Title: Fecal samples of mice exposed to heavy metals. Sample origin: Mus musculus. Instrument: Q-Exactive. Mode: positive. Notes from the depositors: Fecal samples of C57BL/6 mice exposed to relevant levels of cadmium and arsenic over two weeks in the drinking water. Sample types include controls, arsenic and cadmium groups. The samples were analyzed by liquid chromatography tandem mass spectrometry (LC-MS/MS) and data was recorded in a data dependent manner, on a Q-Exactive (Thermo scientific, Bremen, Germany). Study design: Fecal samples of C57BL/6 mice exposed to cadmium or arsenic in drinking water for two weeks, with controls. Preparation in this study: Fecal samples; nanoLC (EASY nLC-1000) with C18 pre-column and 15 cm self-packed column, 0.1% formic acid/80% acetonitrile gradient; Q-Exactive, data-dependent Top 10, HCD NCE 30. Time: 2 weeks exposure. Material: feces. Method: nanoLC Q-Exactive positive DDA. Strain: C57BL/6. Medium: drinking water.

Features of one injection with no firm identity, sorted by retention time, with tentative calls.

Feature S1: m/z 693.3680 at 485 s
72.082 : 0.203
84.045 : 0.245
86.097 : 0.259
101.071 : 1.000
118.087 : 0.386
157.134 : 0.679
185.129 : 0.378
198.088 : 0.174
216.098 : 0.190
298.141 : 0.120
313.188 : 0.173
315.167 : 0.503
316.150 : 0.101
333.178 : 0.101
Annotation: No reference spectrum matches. Formula: undetermined. By mass alone: 118.087 C5H12NO2+, 101.071 C4H9N2O+, 86.097 C5H12N+, 84.045 C4H6NO+, 72.082 C4H10N+. Often a marker: 86.097 (leucine or isoleucine immonium), 84.045 (glutamate or glutamine fragment); isomers are possible.

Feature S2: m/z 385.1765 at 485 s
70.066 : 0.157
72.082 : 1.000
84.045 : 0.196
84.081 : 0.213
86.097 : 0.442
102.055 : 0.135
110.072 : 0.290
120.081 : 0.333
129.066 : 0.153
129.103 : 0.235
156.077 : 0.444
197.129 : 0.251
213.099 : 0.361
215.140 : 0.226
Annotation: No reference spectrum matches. Formula: undetermined. By mass alone: 156.077 C6H10N3O2+, 129.066 C5H9N2O2+, 120.081 C8H10N+, 102.055 C4H8NO2+, 86.097 C5H12N+, 84.081 C5H10N+, 84.045 C4H6NO+, 72.082 C4H10N+, 70.066 C4H8N+. Often a marker: 120.081 (phenylalanine immonium), 86.097 (leucine or isoleucine immonium), 84.081 (lysine or pipecolate immonium); isomers are possible.

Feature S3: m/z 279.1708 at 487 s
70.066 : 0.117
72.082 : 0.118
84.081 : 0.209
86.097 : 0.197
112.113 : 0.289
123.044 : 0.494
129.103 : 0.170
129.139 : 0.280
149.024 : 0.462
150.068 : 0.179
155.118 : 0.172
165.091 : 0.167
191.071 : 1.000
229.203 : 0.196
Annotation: Best ion formula, uncertain: C15H23N2O3+. Estimated probability 0.57.
Peak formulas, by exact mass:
70.066: C4H8N+
72.082: C4H10N+
84.081: C5H10N+
86.097: C5H12N+
112.113: C7H14N+
123.044: C7H7O2+
129.103: C6H13N2O+
129.139: C7H17N2+
149.024: C8H5O3+
150.068: C9H10O2+•
155.118: C8H15N2O+
165.091: C10H13O2+
191.071: C11H11O3+

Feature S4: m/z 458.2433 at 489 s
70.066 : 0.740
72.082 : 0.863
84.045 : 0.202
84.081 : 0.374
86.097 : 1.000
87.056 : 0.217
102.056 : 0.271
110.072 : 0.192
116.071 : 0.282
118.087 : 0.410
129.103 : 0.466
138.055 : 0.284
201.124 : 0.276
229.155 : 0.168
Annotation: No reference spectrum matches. Formula: undetermined. By mass alone: 118.087 C5H12NO2+, 116.071 C5H10NO2+, 102.056 C4H8NO2+, 87.056 C3H7N2O+, 86.097 C5H12N+, 84.081 C5H10N+, 84.045 C4H6NO+, 72.082 C4H10N+, 70.066 C4H8N+. Often a marker: 86.097 (leucine or isoleucine immonium), 84.081 (lysine or pipecolate immonium), 84.045 (glutamate or glutamine fragment); isomers are possible.

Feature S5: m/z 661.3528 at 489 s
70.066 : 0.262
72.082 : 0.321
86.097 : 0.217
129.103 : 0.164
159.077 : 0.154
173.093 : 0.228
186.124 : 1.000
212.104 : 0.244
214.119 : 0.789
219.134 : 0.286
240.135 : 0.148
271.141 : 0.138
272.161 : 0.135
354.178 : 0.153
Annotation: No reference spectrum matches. Formula: undetermined. By mass alone: 173.093 C7H13N2O3+, 159.077 C6H11N2O3+, 86.097 C5H12N+, 72.082 C4H10N+, 70.066 C4H8N+. Often a marker: 86.097 (leucine or isoleucine immonium), 70.066 (proline immonium); isomers are possible.

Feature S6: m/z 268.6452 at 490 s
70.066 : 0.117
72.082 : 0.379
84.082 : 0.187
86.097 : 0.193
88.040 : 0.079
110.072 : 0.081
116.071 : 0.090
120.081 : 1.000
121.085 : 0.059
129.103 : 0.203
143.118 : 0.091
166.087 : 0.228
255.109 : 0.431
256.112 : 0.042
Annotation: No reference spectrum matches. Formula: undetermined.

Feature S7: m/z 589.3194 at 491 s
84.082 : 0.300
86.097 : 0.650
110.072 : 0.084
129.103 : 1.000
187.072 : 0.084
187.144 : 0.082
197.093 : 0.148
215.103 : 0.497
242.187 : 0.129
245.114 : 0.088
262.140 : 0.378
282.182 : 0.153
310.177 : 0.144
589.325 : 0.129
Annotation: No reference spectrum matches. Formula: undetermined. By mass alone: 86.097 C5H12N+, 84.082 C5H10N+. Often a marker: 86.097 (leucine or isoleucine immonium), 84.082 (lysine or pipecolate immonium); isomers are possible.

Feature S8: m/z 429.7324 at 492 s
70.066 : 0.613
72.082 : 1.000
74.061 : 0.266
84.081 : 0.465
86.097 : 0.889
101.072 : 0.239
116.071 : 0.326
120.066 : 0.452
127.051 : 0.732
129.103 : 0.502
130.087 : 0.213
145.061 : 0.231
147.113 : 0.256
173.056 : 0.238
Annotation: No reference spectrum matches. Formula: undetermined. By mass alone: 173.056 C6H9N2O4+, 147.113 C6H15N2O2+, 145.061 C5H9N2O3+, 127.051 C5H7N2O2+, 120.066 C4H10NO3+, 116.071 C5H10NO2+, 101.072 C4H9N2O+, 86.097 C5H12N+, 84.081 C5H10N+, 74.061 C3H8NO+, 72.082 C4H10N+, 70.066 C4H8N+. Often a marker: 86.097 (leucine or isoleucine immonium), 84.081 (lysine or pipecolate immonium), 70.066 (proline immonium); isomers are possible.

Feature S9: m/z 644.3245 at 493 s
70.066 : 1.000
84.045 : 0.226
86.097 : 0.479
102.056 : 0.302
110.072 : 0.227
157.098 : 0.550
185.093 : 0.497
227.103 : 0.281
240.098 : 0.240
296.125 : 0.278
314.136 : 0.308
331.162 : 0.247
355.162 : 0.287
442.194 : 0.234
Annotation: Best ion formula, uncertain: C27H46N7O11+. The call may need more than this one scan. Estimated probability 0.58.
Peak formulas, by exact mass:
70.066: C4H8N+
84.045: C4H6NO+
86.097: C5H12N+
102.056: C4H8NO2+
110.072: C5H8N3+
157.098: C7H13N2O2+
185.093: C8H13N2O3+
227.103: C10H15N2O4+
240.098: C10H14N3O4+
442.194: C18H28N5O8+

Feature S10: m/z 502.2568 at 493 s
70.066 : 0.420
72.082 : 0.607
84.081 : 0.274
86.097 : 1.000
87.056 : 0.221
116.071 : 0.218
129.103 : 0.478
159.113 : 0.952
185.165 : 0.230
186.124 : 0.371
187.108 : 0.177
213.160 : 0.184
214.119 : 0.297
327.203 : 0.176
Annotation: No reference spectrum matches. Formula: undetermined. By mass alone: 116.071 C5H10NO2+, 87.056 C3H7N2O+, 86.097 C5H12N+, 84.081 C5H10N+, 72.082 C4H10N+, 70.066 C4H8N+. Often a marker: 86.097 (leucine or isoleucine immonium), 84.081 (lysine or pipecolate immonium), 70.066 (proline immonium); isomers are possible.

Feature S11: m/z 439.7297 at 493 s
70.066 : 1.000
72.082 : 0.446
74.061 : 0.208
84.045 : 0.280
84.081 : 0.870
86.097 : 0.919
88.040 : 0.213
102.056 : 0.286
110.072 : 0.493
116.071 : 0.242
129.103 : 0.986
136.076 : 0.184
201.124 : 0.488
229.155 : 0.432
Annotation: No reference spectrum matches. Formula: undetermined. By mass alone: 116.071 C5H10NO2+, 102.056 C4H8NO2+, 88.040 C3H6NO2+, 86.097 C5H12N+, 84.081 C5H10N+, 84.045 C4H6NO+, 74.061 C3H8NO+, 72.082 C4H10N+, 70.066 C4H8N+. Often a marker: 86.097 (leucine or isoleucine immonium), 84.081 (lysine or pipecolate immonium), 84.045 (glutamate or glutamine fragment); isomers are possible.

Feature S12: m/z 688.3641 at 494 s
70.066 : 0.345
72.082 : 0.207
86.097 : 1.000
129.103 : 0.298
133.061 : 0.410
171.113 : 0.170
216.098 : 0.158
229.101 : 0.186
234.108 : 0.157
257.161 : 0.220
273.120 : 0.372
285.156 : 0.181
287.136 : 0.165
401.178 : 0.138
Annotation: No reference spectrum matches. Formula: undetermined. By mass alone: 86.097 C5H12N+, 72.082 C4H10N+, 70.066 C4H8N+. Often a marker: 86.097 (leucine or isoleucine immonium), 70.066 (proline immonium); isomers are possible.

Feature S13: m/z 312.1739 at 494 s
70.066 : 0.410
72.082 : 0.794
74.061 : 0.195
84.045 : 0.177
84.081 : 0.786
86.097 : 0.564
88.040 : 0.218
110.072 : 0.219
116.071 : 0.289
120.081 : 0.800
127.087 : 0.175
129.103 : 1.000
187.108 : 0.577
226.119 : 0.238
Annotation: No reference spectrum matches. Formula candidates: C15H26N3O2S+ 0.17. By mass alone: 120.081 C8H10N+, 116.071 C5H10NO2+, 88.040 C3H6NO2+, 86.097 C5H12N+, 84.081 C5H10N+, 84.045 C4H6NO+, 74.061 C3H8NO+, 72.082 C4H10N+, 70.066 C4H8N+. Often a marker: 120.081 (phenylalanine immonium), 86.097 (leucine or isoleucine immonium), 84.081 (lysine or pipecolate immonium); isomers are possible.

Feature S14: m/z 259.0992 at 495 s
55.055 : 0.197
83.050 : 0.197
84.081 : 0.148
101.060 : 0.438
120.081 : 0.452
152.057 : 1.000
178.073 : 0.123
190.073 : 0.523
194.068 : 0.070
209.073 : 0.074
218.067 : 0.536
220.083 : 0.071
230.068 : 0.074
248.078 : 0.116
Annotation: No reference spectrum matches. Formula: undetermined. By mass alone: 120.081 C8H10N+, 83.050 C5H7O+, 55.055 C4H7+. Often a marker: 120.081 (phenylalanine immonium); isomers are possible.

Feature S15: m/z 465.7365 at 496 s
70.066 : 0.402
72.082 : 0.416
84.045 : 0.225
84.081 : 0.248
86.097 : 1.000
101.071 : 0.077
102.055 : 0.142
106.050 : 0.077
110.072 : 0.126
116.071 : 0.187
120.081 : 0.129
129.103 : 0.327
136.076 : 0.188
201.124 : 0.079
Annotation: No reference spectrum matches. Formula: undetermined. By mass alone: 120.081 C8H10N+, 116.071 C5H10NO2+, 106.050 C3H8NO3+, 102.055 C4H8NO2+, 101.071 C4H9N2O+, 86.097 C5H12N+, 84.081 C5H10N+, 84.045 C4H6NO+, 72.082 C4H10N+, 70.066 C4H8N+. Often a marker: 86.097 (leucine or isoleucine immonium), 84.081 (lysine or pipecolate immonium), 84.045 (glutamate or glutamine fragment); isomers are possible.

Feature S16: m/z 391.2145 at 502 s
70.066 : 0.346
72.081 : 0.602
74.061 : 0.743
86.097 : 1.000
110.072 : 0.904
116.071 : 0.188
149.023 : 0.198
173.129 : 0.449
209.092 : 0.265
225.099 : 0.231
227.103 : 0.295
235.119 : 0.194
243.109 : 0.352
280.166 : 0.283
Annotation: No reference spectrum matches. Formula: undetermined. By mass alone: 116.071 C5H10NO2+, 110.072 C5H8N3+, 86.097 C5H12N+, 74.061 C3H8NO+, 72.081 C4H10N+, 70.066 C4H8N+. Often a marker: 110.072 (histidine immonium), 86.097 (leucine or isoleucine immonium), 70.066 (proline immonium); isomers are possible.

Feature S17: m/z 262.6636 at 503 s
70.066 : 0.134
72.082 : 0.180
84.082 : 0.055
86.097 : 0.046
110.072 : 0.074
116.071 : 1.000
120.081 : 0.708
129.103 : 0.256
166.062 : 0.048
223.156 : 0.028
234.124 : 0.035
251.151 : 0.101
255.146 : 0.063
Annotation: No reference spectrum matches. Formula: undetermined.

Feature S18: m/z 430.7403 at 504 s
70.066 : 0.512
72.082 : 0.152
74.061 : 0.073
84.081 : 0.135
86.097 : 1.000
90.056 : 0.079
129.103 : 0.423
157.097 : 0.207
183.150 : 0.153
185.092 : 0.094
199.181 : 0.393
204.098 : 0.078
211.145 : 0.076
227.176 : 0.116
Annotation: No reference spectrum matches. Formula: undetermined. By mass alone: 90.056 C3H8NO2+, 86.097 C5H12N+, 84.081 C5H10N+, 74.061 C3H8NO+, 72.082 C4H10N+, 70.066 C4H8N+. Often a marker: 86.097 (leucine or isoleucine immonium), 70.066 (proline immonium); isomers are possible.

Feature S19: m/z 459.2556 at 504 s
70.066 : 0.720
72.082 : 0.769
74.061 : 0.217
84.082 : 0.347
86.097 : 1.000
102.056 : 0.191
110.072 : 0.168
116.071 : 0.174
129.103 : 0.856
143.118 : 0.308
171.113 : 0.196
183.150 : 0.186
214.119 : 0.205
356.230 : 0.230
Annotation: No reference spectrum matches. Formula: undetermined. By mass alone: 116.071 C5H10NO2+, 102.056 C4H8NO2+, 86.097 C5H12N+, 84.082 C5H10N+, 74.061 C3H8NO+, 72.082 C4H10N+, 70.066 C4H8N+. Often a marker: 86.097 (leucine or isoleucine immonium), 84.082 (lysine or pipecolate immonium), 70.066 (proline immonium); isomers are possible.

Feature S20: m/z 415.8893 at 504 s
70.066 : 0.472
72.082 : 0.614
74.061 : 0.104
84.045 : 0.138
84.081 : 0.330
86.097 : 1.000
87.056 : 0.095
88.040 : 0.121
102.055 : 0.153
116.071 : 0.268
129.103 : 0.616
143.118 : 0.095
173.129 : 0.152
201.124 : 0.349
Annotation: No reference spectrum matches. Formula: undetermined. By mass alone: 116.071 C5H10NO2+, 102.055 C4H8NO2+, 88.040 C3H6NO2+, 87.056 C3H7N2O+, 86.097 C5H12N+, 84.081 C5H10N+, 84.045 C4H6NO+, 74.061 C3H8NO+, 72.082 C4H10N+, 70.066 C4H8N+. Often a marker: 86.097 (leucine or isoleucine immonium), 84.081 (lysine or pipecolate immonium), 70.066 (proline immonium); isomers are possible.

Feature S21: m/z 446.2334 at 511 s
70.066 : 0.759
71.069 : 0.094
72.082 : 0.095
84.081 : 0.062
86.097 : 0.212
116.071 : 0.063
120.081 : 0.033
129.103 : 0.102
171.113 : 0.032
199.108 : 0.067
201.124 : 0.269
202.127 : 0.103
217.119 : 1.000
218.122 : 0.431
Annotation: Likely formula C19H32N4O8 ([M+H]+, ion C19H33N4O8+). The selected precursor is its M+1 isotope peak. Estimated probability 0.88.

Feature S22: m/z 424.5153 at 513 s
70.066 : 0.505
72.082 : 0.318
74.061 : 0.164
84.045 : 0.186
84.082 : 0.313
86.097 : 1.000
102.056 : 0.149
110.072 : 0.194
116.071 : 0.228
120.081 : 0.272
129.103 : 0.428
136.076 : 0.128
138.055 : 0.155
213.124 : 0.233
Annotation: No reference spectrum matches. Formula: undetermined. By mass alone: 120.081 C8H10N+, 116.071 C5H10NO2+, 102.056 C4H8NO2+, 86.097 C5H12N+, 84.082 C5H10N+, 84.045 C4H6NO+, 74.061 C3H8NO+, 72.082 C4H10N+, 70.066 C4H8N+. Often a marker: 120.081 (phenylalanine immonium), 86.097 (leucine or isoleucine immonium), 84.082 (lysine or pipecolate immonium); isomers are possible.

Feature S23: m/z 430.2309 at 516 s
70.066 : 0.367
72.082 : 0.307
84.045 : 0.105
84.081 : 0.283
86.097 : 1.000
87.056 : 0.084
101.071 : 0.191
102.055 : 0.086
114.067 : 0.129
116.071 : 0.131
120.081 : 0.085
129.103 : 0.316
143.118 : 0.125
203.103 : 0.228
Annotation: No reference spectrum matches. Formula: undetermined. By mass alone: 120.081 C8H10N+, 116.071 C5H10NO2+, 102.055 C4H8NO2+, 101.071 C4H9N2O+, 87.056 C3H7N2O+, 86.097 C5H12N+, 84.081 C5H10N+, 84.045 C4H6NO+, 72.082 C4H10N+, 70.066 C4H8N+. Often a marker: 86.097 (leucine or isoleucine immonium), 84.081 (lysine or pipecolate immonium), 70.066 (proline immonium); isomers are possible.

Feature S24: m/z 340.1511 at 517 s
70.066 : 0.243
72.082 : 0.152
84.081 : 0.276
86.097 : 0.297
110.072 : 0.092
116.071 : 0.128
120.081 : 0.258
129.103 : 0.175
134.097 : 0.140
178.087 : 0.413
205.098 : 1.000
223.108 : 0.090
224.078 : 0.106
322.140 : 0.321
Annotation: Likely formula C15H21N3O6 ([M+H]+, ion C15H22N3O6+). Estimated probability 0.83.
Peak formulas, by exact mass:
70.066: C4H8N+
72.082: C4H10N+
84.081: C5H10N+
86.097: C5H12N+
110.072: C5H8N3+
116.071: C5H10NO2+
120.081: C8H10N+
129.103: C6H13N2O+
134.097: C9H12N+
178.087: C10H12NO2+
205.098: C11H13N2O2+
223.108: C11H15N2O3+
322.140: C15H20N3O5+

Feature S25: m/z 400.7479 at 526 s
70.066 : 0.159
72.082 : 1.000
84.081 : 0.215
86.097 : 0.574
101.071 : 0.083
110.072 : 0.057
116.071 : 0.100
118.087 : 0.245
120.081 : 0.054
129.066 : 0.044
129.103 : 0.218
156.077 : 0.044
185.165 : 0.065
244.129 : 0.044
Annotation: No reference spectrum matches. Formula: undetermined. By mass alone: 120.081 C8H10N+, 118.087 C5H12NO2+, 116.071 C5H10NO2+, 101.071 C4H9N2O+, 86.097 C5H12N+, 84.081 C5H10N+, 72.082 C4H10N+, 70.066 C4H8N+. Often a marker: 86.097 (leucine or isoleucine immonium), 84.081 (lysine or pipecolate immonium), 70.066 (proline immonium); isomers are possible.

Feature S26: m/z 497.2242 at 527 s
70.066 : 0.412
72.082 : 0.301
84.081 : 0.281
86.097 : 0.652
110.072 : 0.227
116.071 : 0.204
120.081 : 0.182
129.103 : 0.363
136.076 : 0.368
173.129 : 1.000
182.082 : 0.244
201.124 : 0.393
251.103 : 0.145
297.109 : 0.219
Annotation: Best ion formula, uncertain: C22H33N4O9+. Estimated probability 0.59.
Peak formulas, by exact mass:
70.066: C4H8N+
72.082: C4H10N+
84.081: C5H10N+
86.097: C5H12N+
110.072: C5H8N3+
116.071: C5H10NO2+
120.081: C8H10N+
129.103: C6H13N2O+
136.076: C8H10NO+
173.129: C8H17N2O2+
182.082: C9H12NO3+
201.124: C9H17N2O3+
251.103: C12H15N2O4+
297.109: C13H17N2O6+
Chance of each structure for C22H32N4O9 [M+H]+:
10% CCC(C)C(NC(=O)C(N)CO)C(=O)NC(Cc1ccc(O)cc1)C(=O)NC(CC(=O)O)C(=O)O
4% CCC(C)C(NC(=O)C(N)CO)C(=O)NC(CC(=O)O)C(=O)NC(Cc1ccc(O)cc1)C(=O)O (in silico)
86% other

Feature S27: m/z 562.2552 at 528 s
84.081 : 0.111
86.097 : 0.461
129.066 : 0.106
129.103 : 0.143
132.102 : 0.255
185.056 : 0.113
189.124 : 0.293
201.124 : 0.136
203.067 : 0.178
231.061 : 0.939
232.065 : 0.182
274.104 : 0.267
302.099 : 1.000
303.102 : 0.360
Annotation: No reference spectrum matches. Formula: undetermined. By mass alone: 129.066 C5H9N2O2+, 86.097 C5H12N+, 84.081 C5H10N+. Often a marker: 86.097 (leucine or isoleucine immonium); isomers are possible.

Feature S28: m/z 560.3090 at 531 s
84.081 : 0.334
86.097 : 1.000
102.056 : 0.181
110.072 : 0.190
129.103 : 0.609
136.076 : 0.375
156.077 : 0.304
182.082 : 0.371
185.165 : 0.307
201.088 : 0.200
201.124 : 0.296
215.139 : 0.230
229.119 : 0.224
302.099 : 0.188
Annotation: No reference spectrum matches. Formula: undetermined. By mass alone: 156.077 C6H10N3O2+, 102.056 C4H8NO2+, 86.097 C5H12N+, 84.081 C5H10N+. Often a marker: 86.097 (leucine or isoleucine immonium), 84.081 (lysine or pipecolate immonium); isomers are possible.

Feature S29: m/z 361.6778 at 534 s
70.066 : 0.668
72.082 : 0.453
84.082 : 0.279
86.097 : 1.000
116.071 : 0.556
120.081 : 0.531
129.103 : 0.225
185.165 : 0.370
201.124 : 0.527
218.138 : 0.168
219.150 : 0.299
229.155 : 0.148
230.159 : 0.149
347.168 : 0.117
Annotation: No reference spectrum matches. Formula: undetermined. By mass alone: 120.081 C8H10N+, 116.071 C5H10NO2+, 86.097 C5H12N+, 84.082 C5H10N+, 72.082 C4H10N+, 70.066 C4H8N+. Often a marker: 120.081 (phenylalanine immonium), 86.097 (leucine or isoleucine immonium), 84.082 (lysine or pipecolate immonium); isomers are possible.
